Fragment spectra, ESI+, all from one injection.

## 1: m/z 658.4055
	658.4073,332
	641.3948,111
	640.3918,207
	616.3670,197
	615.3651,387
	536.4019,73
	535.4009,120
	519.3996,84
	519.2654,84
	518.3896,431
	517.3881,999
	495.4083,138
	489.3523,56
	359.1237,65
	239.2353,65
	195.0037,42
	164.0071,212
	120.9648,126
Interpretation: A weak lead: PE 27:1;O, C32H62NO9P, [M+Na]+. This ion alone may not settle the call. Estimated probability 0.63. It comes off at 8.4 min.
Peak formulas, by exact mass: m/z 658.4073 C32H62NNaO9P+ precursor | m/z 640.3918 C32H60NNaO8P+ loss of H2O | m/z 519.3996 C30H56NaO5+ loss of C2H6NO4P | m/z 519.2654 C23H45NaO9P+ loss of C9H17N | m/z 489.3523 C28H50NaO5+ loss of C4H12NO4P | m/z 239.2353 C16H31O+ | m/z 164.0071 C2H8NNaO4P+

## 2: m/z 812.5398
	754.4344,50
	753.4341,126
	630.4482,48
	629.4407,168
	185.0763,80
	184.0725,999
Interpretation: Ion formula probably C44H79NO10P+. Class: Glycerophospholipids. Estimated probability 0.70. It comes off at 8.4 min.
Peak formulas, by exact mass: m/z 629.4407 C38H61O7+ loss of C6H18NO3P | m/z 184.0725 C5H15NO4P+

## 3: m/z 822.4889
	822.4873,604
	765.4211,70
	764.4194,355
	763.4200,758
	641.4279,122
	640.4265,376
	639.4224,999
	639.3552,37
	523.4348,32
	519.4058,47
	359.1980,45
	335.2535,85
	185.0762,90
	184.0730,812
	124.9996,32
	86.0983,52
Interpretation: Ion formula probably C42H74NNaO11P+. Estimated probability 0.77. It comes off at 8.0 min.
Peak formulas, by exact mass: m/z 822.4873 C42H74NNaO11P+ precursor | m/z 764.4194 C39H66NaO11P+• | m/z 335.2535 C19H36NaO3+

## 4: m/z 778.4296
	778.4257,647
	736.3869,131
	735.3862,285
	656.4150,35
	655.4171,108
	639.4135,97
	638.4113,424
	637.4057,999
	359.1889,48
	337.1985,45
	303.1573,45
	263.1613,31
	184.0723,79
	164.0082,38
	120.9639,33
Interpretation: Ion formula probably C39H66NNaO11P+. Estimated probability 0.52. It comes off at 7.6 min.
Peak formulas, by exact mass: m/z 778.4257 C39H66NNaO11P+ precursor | m/z 303.1573 C18H23O4+

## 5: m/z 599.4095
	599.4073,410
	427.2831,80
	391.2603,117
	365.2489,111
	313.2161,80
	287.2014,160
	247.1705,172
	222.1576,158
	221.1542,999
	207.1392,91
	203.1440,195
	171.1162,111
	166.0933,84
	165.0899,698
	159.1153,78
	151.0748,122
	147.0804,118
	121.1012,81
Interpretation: Fragments with one fitting formula: 171.1162 C13H15+, 121.1012 C9H13+. It comes off at 7.5 min.

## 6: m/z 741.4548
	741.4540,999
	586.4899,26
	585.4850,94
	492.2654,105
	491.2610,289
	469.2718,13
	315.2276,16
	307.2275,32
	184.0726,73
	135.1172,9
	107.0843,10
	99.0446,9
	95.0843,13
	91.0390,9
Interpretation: Ion formula probably C41H66NaO10+. Estimated probability 0.83. It comes off at 9.4 min.
Peak formulas, by exact mass: m/z 741.4540 C41H66NaO10+ precursor | m/z 315.2276 C19H32NaO2+ | m/z 184.0726 C9H12O4+• | m/z 95.0843 C7H11+

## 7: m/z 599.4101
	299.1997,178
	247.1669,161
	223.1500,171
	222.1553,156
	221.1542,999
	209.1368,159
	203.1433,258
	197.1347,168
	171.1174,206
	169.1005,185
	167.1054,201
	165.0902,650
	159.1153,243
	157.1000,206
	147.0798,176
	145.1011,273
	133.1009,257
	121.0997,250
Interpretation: Fragments with one fitting formula: 169.1005 C13H13+, 157.1000 C12H13+, 145.1011 C11H13+, 133.1009 C10H13+. It comes off at 8.7 min.

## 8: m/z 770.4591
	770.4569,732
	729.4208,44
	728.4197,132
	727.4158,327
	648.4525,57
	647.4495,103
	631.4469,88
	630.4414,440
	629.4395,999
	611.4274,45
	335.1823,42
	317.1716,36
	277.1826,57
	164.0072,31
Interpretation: Ion formula probably C38H70NNaO11P+. This ion alone may not settle the call. Estimated probability 0.50. It comes off at 8.4 min.
Peak formulas, by exact mass: m/z 770.4569 C38H70NNaO11P+ precursor | m/z 727.4158 C36H65NaO11P+ loss of C2H5N

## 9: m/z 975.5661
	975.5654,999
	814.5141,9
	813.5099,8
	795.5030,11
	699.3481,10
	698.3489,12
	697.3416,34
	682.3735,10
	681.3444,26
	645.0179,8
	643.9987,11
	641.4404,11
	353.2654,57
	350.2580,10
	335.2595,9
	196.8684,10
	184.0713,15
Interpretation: Neutral losses: C6H10O5 to 813.5099, C6H12O6 to 795.5030. It comes off at 8.5 min.

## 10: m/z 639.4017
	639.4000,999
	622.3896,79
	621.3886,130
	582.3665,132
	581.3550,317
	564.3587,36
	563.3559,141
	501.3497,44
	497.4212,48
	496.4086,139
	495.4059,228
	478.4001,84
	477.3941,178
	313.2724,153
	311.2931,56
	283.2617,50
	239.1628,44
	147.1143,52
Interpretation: Neutral losses: H2O to 621.3886. It comes off at 8.0 min.

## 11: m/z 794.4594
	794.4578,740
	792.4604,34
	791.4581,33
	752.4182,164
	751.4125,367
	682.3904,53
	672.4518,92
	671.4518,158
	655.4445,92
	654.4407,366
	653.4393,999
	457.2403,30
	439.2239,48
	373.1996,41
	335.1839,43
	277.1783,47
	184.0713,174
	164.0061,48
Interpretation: Ion formula probably C42H69NO11P+. This scan alone may not settle the call. Estimated probability 0.70. It comes off at 8.1 min.
Peak formulas, by exact mass: m/z 794.4578 C42H69NO11P+ precursor | m/z 751.4125 C40H64O11P+ loss of C2H5N | m/z 671.4518 C40H63O8+ loss of C2H6NO3P | m/z 653.4393 C40H61O7+ loss of C2H8NO4P | m/z 439.2239 C23H36O6P+ | m/z 373.1996 C22H29O5+ | m/z 335.1839 C19H27O5+ | m/z 277.1783 C17H25O3+

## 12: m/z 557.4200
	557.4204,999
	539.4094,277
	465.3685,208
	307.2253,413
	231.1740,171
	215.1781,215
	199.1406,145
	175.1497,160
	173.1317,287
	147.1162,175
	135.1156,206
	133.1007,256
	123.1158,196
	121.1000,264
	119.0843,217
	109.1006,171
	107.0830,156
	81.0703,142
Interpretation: Ion formula probably C35H57O5+. It comes off at 9.4 min.
Peak formulas, by exact mass: m/z 557.4204 C35H57O5+ precursor | m/z 539.4094 C35H55O4+ loss of H2O | m/z 307.2253 C19H31O3+ | m/z 231.1740 C16H23O+ | m/z 215.1781 C16H23+ | m/z 173.1317 C13H17+ | m/z 147.1162 C11H15+ | m/z 135.1156 C10H15+ | m/z 133.1007 C10H13+ | m/z 123.1158 C9H15+ | m/z 121.1000 C9H13+ | m/z 119.0843 C9H11+ | m/z 109.1006 C8H13+ | m/z 81.0703 C6H9+

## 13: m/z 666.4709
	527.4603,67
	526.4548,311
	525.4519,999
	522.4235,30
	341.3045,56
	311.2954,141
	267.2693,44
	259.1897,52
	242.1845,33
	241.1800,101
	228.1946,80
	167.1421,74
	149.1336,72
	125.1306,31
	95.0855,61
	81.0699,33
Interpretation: Ion formula probably C34H69NO9P+. Estimated probability 0.85. It comes off at 8.7 min.
Peak formulas, by exact mass: m/z 525.4519 C32H61O5+ loss of C2H8NO4P | m/z 341.3045 C21H41O3+ | m/z 259.1897 C14H27O4+ | m/z 241.1800 C14H25O3+ | m/z 228.1946 C13H26NO2+ | m/z 167.1421 C11H19O+ | m/z 95.0855 C7H11+

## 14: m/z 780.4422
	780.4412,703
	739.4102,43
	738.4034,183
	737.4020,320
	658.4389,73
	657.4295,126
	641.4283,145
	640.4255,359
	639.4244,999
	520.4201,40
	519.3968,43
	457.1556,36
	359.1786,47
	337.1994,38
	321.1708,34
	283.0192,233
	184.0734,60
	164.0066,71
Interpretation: Ion formula probably C39H68NNaO11P+. Estimated probability 0.74. It comes off at 7.9 min.
Peak formulas, by exact mass: m/z 780.4412 C39H68NNaO11P+ precursor | m/z 739.4102 C37H65NaO11P+ loss of C2H3N | m/z 738.4034 C37H64NaO11P+• | m/z 639.4244 C35H62NO7P+• | m/z 359.1786 C28H23+

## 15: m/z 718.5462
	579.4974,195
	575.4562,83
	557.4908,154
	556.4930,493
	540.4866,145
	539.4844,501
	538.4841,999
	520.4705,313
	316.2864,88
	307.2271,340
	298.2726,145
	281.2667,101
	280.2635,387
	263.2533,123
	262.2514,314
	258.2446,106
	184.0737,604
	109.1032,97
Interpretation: Neutral losses: C6H10O5 to 556.4930. It comes off at 9.3 min.

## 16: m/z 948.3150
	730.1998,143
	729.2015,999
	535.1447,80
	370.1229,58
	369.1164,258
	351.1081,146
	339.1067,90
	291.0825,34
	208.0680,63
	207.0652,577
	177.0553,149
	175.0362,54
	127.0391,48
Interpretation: Tentatively 2-Feruloyl-1,2'-disinapoylgentiobiose, COc1cc(C=CC(=O)OC2C(OC(=O)C=Cc3cc(OC)c(O)c(OC)c3)OC(COC3OC(CO)C(O)C(O)C3OC(=O)C=Cc3cc(OC)c(O)c(OC)c3)C(O)C2O)ccc1O or a related isomer (C44H50O22, [M+NH4]+). Estimated probability 0.51. It comes off at 4.7 min.
Peak formulas, by exact mass: m/z 730.1998 C27H40NO22+ | m/z 729.2015 C35H37O17+ | m/z 370.1229 C27H16NO+ | m/z 369.1164 C17H21O9+ | m/z 351.1081 C20H17NO5+• | m/z 339.1067 C16H19O8+ | m/z 207.0652 C11H11O4+ | m/z 127.0391 C6H7O3+
Structure candidates for C44H50O22 [M+NH4]+, most likely first: 2-Feruloyl-1,2'-disinapoylgentiobiose, COc1cc(C=CC(=O)OC2C(OC(=O)C=Cc3cc(OC)c(O)c(OC)c3)OC(COC3OC(CO)C(O)C(O)C3OC(=O)C=Cc3cc(OC)c(O)c(OC)c3)C(O)C2O)ccc1O, p=0.43 | COc1cc(C=CC(=O)OC2OC(COC3OC(CO)C(O)C(O)C3OC(=O)C=Cc3cc(OC)c(O)c(OC)c3)C(O)C(O)C2OC(=O)C=Cc2cc(OC)c(O)c(OC)c2)ccc1O (in silico), p=0.03 | something else, p=0.54

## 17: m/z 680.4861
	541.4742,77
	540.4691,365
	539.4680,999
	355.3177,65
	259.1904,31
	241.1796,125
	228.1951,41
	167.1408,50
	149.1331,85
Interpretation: Ion formula probably C35H71NO9P+. It comes off at 8.9 min.

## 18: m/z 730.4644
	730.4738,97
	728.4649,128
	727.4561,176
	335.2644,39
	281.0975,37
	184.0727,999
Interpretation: Likely the lipid PS 32:3 (C38H68NO10P, [M+H]+). This scan alone may not settle the call. Estimated probability 0.78. It comes off at 7.6 min.
Peak formulas, by exact mass: m/z 184.0727 C5H15NO4P+

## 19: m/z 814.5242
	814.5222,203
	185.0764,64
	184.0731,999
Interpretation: Ion formula probably C43H77NO11P+. Class: Glycerophospholipids. Estimated probability 0.68. It comes off at 8.1 min.
Peak formulas, by exact mass: m/z 814.5222 C43H77NO11P+ precursor | m/z 184.0731 C5H15NO4P+

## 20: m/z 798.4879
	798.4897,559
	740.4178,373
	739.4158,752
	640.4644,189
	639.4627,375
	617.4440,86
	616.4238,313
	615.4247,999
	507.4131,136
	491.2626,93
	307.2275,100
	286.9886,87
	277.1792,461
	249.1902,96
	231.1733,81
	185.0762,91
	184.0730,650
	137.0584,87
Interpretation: Ion formula probably C40H74NNaO11P+. This ion alone may not settle the call. Estimated probability 0.85. It comes off at 8.3 min.
Peak formulas, by exact mass: m/z 798.4897 C40H74NNaO11P+ precursor | m/z 739.4158 C37H65NaO11P+ loss of C3H9N | m/z 307.2275 C22H29N+• | m/z 277.1792 C17H25O3+ | m/z 231.1733 C16H23O+ | m/z 137.0584 C8H9O2+

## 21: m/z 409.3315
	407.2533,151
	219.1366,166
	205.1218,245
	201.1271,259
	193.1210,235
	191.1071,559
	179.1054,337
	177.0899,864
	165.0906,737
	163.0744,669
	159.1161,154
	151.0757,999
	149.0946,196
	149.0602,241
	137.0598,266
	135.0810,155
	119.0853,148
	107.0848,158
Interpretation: Fragments with one fitting formula: 159.1161 C12H15+, 137.0598 C8H9O2+, 119.0853 C9H11+, 107.0848 C8H11+. It comes off at 9.2 min.

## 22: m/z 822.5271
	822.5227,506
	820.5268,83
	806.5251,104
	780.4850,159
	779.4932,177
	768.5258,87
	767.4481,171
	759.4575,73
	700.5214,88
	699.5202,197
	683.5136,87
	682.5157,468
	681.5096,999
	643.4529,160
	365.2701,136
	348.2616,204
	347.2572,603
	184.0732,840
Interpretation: Ion formula probably C45H77NO10P+. Estimated probability 0.74. It comes off at 8.8 min.
Peak formulas, by exact mass: m/z 822.5227 C45H77NO10P+ precursor | m/z 759.4575 C43H68O9P+ loss of C2H9NO | m/z 699.5202 C43H71O7+ loss of C2H6NO3P | m/z 681.5096 C43H69O6+ loss of C2H8NO4P | m/z 365.2701 C25H35NO+• | m/z 347.2572 C22H35O3+ | m/z 184.0732 C5H15NO4P+

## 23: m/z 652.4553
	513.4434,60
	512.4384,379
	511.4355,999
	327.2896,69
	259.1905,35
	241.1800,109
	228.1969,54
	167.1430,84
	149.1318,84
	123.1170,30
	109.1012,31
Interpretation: Neutral losses: C2H8NO4P to 511.4355. Fragments with one fitting formula: 167.1430 C11H19O+, 149.1318 C11H17+. It comes off at 8.3 min.

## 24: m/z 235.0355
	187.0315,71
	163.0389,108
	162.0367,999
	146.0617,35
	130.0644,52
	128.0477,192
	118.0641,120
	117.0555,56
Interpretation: Ion C11H11N2S2+, likely [M+H]+ of C11H10N2S2; structure open. Estimated probability 0.83. It comes off at 6.4 min.
Peak formulas, by exact mass: m/z 187.0315 C10H7N2S+ loss of CH4S | m/z 162.0367 C9H8NS+ loss of C2H3NS | m/z 130.0644 C9H8N+ loss of C2H3NS2 | m/z 118.0641 C8H8N+ loss of C3H3NS2
Structure candidates for C11H10N2S2 [M+H]+, most likely first: Cyclobrassinin, CSC1=NCc2c([nH]c3ccccc23)S1, p=0.45 | 2-methylsulfanyl-4,5-dihydro-[1,3]thiazino[5,6-b]indole, CSC1=NCc2[nH]c3ccccc3c2S1, p=0.12 | CSC1=NCc2c[nH]c3cccc(c23)S1, p=0.04 | something else, p=0.39

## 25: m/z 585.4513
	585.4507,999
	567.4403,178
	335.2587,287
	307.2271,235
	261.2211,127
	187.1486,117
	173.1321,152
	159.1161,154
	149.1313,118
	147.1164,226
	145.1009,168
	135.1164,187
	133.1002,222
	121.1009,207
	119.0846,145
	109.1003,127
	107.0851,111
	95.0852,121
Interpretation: Ion formula C37H61O5+; adduct and structure open. Estimated probability 1.00. It comes off at 9.2 min.
Peak formulas, by exact mass: m/z 585.4507 C37H61O5+ precursor | m/z 567.4403 C37H59O4+ loss of H2O | m/z 307.2271 C19H31O3+ | m/z 261.2211 C18H29O+ | m/z 173.1321 C13H17+ | m/z 159.1161 C12H15+ | m/z 149.1313 C11H17+ | m/z 147.1164 C11H15+ | m/z 145.1009 C11H13+ | m/z 135.1164 C10H15+ | m/z 133.1002 C10H13+ | m/z 121.1009 C9H13+ | m/z 119.0846 C9H11+ | m/z 109.1003 C8H13+ | m/z 107.0851 C8H11+ | m/z 95.0852 C7H11+

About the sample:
Source given for the study: food metagenome
Instrument: maXis
Preparation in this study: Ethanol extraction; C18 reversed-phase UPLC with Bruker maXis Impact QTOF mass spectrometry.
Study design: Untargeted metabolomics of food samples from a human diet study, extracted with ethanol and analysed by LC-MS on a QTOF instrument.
Material: food
Extract: ethanol
Method: C18 RP-UPLC, Bruker maXis Impact QTOF
Project: ONR - Human Diet - QTOF
